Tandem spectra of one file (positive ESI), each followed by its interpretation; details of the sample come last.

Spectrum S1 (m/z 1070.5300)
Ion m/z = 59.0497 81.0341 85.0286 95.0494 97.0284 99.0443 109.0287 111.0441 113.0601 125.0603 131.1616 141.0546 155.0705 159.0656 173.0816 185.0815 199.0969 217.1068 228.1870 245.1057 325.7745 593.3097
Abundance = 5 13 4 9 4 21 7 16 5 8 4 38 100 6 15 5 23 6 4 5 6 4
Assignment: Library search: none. Formula: undetermined. By mass alone: 159.0656 C7H11O4+, 155.0705 C8H11O3+, 141.0546 C7H9O3+, 125.0603 C7H9O2+, 111.0441 C6H7O2+, 109.0287 C6H5O2+, 99.0443 C5H7O2+, 95.0494 C6H7O+, 81.0341 C5H5O+, 59.0497 C3H7O+. Observed at 5.6 min.

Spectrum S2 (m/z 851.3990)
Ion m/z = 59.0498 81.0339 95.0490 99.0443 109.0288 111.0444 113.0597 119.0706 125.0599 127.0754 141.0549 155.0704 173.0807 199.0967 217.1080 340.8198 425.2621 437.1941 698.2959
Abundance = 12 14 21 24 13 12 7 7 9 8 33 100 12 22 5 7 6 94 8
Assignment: Tentative composition C48H60NaO12+. This scan alone may not settle the call. Confidence 0.90. Observed at 5.6 min.
Peaks:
- 59.0498 C3H7O+
- 81.0339 C5H5O+
- 95.0490 C6H7O+
- 99.0443 C5H7O2+
- 109.0288 C6H5O2+
- 111.0444 C6H7O2+
- 113.0597 C6H9O2+
- 119.0706 C5H11O3+
- 125.0599 C7H9O2+
- 127.0754 C7H11O2+
- 141.0549 C7H9O3+
- 155.0704 C8H11O3+
- 173.0807 C8H13O4+
- 199.0967 C10H15O4+
- 217.1080 C10H17O5+
- 437.1941 C24H30NaO6+

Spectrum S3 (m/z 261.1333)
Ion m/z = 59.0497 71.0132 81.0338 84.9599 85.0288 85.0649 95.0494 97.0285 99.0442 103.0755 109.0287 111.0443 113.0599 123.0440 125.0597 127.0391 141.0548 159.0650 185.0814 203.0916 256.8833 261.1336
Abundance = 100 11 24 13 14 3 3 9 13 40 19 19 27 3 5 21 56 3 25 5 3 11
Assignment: Tentative composition C12H21O6+. Confidence 0.72. Observed at 5.5 min.
Peaks:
- 59.0497 C3H7O+
- 71.0132 C3H3O2+
- 81.0338 C5H5O+
- 85.0288 C4H5O2+
- 97.0285 C5H5O2+
- 99.0442 C5H7O2+
- 103.0755 C5H11O2+
- 109.0287 C6H5O2+
- 111.0443 C6H7O2+
- 113.0599 C6H9O2+
- 125.0597 C7H9O2+
- 127.0391 C6H7O3+
- 141.0548 C7H9O3+
- 185.0814 C9H13O4+
- 203.0916 C9H15O5+
- 261.1336 C12H21O6+ (precursor)

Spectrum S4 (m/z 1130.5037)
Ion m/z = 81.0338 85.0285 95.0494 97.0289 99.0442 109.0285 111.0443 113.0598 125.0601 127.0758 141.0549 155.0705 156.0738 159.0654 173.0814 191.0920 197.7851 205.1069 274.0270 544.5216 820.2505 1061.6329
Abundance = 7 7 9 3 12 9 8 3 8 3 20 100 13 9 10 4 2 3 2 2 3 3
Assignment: Tentative composition C46H84NO30+. This ion alone may not settle the call. Confidence 0.83. Observed at 5.5 min.
Peaks:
- 81.0338 C5H5O+
- 85.0285 C4H5O2+
- 95.0494 C6H7O+
- 99.0442 C5H7O2+
- 109.0285 C6H5O2+
- 111.0443 C6H7O2+
- 125.0601 C7H9O2+
- 141.0549 C7H9O3+
- 155.0705 C8H11O3+
- 159.0654 C7H11O4+
- 173.0814 C8H13O4+
- 191.0920 C8H15O5+

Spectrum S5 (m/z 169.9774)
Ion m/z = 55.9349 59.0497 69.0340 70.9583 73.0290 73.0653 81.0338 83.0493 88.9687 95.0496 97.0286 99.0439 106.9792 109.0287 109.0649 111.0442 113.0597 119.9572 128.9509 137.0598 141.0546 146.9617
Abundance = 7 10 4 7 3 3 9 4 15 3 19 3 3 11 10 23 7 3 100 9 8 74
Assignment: Reads as iron adduct ion (FeC4H6N2O2+). Confidence 0.77. Observed at 5.5 min.

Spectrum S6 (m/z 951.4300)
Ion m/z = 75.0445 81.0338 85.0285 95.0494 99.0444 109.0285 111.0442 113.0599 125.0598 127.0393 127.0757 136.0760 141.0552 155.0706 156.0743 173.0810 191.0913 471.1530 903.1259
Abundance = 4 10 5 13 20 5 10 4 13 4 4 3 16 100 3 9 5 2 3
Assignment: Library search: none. Formula: undetermined. By mass alone: 155.0706 C8H11O3+, 141.0552 C7H9O3+, 125.0598 C7H9O2+, 111.0442 C6H7O2+, 99.0444 C5H7O2+, 95.0494 C6H7O+, 85.0285 C4H5O2+, 81.0338 C5H5O+. Observed at 5.5 min.

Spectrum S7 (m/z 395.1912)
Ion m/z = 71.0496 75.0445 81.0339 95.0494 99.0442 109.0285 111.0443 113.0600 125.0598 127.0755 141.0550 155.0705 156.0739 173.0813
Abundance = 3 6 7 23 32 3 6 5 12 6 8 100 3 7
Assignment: Ion C17H31O10+, likely [M+H]+ of C17H30O10; structure open. Confidence 0.80. Observed at 5.5 min.
Candidates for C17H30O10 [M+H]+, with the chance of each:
- COCC1OC(OC2C3COC(O3)C(OC)C2OC)C(OC)C(OC)C1O (in silico), p=0.10
- COCC1OC(OC2C3COC(O3)C(O)C2OC)C(OC)C(OC)C1OC (in silico), p=0.03
- COCC1OC(OC2C=C(OC)C(O)OC2CO)C(OC)C(OC)C1OC, p=0.03
- COCC1OC(OC2C3COC(O3)C(OC)C2OC)C(O)C(OC)C1OC (in silico), p=0.03
- other, p=0.81
Peaks:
- 75.0445 C3H7O2+
- 81.0339 C5H5O+
- 95.0494 C6H7O+
- 99.0442 C5H7O2+
- 111.0443 C6H7O2+
- 113.0600 C6H9O2+
- 125.0598 C7H9O2+
- 127.0755 C7H11O2+
- 141.0550 C7H9O3+
- 155.0705 C8H11O3+
- 173.0813 C8H13O4+

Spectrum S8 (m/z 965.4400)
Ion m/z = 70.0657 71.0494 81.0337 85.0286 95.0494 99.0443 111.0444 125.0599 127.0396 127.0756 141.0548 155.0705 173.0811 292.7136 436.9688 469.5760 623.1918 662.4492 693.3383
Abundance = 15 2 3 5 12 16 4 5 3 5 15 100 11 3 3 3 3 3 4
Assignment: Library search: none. Formula: undetermined. By mass alone: 173.0811 C8H13O4+, 155.0705 C8H11O3+, 141.0548 C7H9O3+, 125.0599 C7H9O2+, 99.0443 C5H7O2+, 95.0494 C6H7O+, 70.0657 C4H8N+. Observed at 5.5 min.

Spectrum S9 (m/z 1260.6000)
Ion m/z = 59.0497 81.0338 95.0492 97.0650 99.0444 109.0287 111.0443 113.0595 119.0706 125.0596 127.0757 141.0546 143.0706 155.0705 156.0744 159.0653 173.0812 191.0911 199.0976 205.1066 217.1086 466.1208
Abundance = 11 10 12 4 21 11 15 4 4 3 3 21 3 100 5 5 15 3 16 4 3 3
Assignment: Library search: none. Formula: undetermined. By mass alone: 173.0812 C8H13O4+, 155.0705 C8H11O3+, 141.0546 C7H9O3+, 111.0443 C6H7O2+, 109.0287 C6H5O2+, 99.0444 C5H7O2+, 95.0492 C6H7O+, 81.0338 C5H5O+, 59.0497 C3H7O+. Observed at 5.5 min.

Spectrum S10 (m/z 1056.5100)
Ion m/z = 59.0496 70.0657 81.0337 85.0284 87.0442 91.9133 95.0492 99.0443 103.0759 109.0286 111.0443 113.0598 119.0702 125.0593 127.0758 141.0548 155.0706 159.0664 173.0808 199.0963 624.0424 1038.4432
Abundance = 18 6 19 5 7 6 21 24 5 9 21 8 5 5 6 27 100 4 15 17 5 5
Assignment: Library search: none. Formula: undetermined. By mass alone: 155.0706 C8H11O3+, 141.0548 C7H9O3+, 127.0758 C7H11O2+, 113.0598 C6H9O2+, 111.0443 C6H7O2+, 109.0286 C6H5O2+, 99.0443 C5H7O2+, 95.0492 C6H7O+, 87.0442 C4H7O2+, 81.0337 C5H5O+, 70.0657 C4H8N+, 59.0496 C3H7O+. Observed at 5.5 min.

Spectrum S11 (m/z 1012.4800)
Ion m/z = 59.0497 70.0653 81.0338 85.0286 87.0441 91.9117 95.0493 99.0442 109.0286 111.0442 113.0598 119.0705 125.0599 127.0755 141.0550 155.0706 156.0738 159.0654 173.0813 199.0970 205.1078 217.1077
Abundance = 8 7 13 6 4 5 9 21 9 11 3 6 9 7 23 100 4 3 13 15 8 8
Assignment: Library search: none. Formula: undetermined. By mass alone: 173.0813 C8H13O4+, 155.0706 C8H11O3+, 141.0550 C7H9O3+, 127.0755 C7H11O2+, 125.0599 C7H9O2+, 119.0705 C5H11O3+, 111.0442 C6H7O2+, 109.0286 C6H5O2+, 99.0442 C5H7O2+, 95.0493 C6H7O+, 85.0286 C4H5O2+, 81.0338 C5H5O+, 70.0653 C4H8N+, 59.0497 C3H7O+. Observed at 5.5 min.

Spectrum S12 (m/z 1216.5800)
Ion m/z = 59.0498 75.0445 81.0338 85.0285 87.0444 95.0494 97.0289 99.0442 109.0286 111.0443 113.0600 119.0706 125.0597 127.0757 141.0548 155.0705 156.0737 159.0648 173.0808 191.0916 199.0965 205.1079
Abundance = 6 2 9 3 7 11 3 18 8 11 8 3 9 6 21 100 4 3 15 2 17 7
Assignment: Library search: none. Formula: undetermined. By mass alone: 155.0705 C8H11O3+, 141.0548 C7H9O3+, 127.0757 C7H11O2+, 125.0597 C7H9O2+, 113.0600 C6H9O2+, 111.0443 C6H7O2+, 109.0286 C6H5O2+, 99.0442 C5H7O2+, 95.0494 C6H7O+, 87.0444 C4H7O2+, 81.0338 C5H5O+, 59.0498 C3H7O+. Observed at 5.5 min.

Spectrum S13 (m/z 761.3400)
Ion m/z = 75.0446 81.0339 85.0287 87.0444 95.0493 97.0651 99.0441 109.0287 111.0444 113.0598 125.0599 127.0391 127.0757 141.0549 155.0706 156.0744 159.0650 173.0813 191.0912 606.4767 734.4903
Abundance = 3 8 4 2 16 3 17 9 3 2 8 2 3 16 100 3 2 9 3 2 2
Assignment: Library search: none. Formula: undetermined. By mass alone: 173.0813 C8H13O4+, 155.0706 C8H11O3+, 141.0549 C7H9O3+, 125.0599 C7H9O2+, 109.0287 C6H5O2+, 99.0441 C5H7O2+, 95.0493 C6H7O+, 81.0339 C5H5O+. Observed at 5.6 min.

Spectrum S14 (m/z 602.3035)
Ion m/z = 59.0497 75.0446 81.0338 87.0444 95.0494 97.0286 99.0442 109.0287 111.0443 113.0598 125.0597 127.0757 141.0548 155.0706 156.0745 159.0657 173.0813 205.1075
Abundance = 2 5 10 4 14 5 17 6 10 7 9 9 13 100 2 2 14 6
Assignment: Ion C25H48NO15+, likely [M+NH4]+ of C25H44O15; structure open. Confidence 0.89. Observed at 5.5 min.
Peaks:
- 75.0446 C3H7O2+
- 81.0338 C5H5O+
- 87.0444 C4H7O2+
- 95.0494 C6H7O+
- 97.0286 C5H5O2+
- 99.0442 C5H7O2+
- 109.0287 C6H5O2+
- 111.0443 C6H7O2+
- 113.0598 C6H9O2+
- 125.0597 C7H9O2+
- 127.0757 C7H11O2+
- 141.0548 C7H9O3+
- 155.0706 C8H11O3+
- 173.0813 C8H13O4+
- 205.1075 C9H17O5+

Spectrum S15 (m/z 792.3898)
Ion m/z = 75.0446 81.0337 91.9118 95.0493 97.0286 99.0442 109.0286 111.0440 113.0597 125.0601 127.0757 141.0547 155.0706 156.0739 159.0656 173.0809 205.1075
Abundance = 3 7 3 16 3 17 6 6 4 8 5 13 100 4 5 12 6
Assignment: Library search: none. Formula: undetermined. By mass alone: 155.0706 C8H11O3+, 141.0547 C7H9O3+, 127.0757 C7H11O2+, 125.0601 C7H9O2+, 111.0440 C6H7O2+, 109.0286 C6H5O2+, 99.0442 C5H7O2+, 95.0493 C6H7O+, 81.0337 C5H5O+. Observed at 5.5 min.

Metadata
Sample origin: Homo sapiens
Acquired on: Q Exactive
Sample: extract: 80% methanol; time: 10:00 h; material: saliva
Data set: SEED - Saliva Dataset
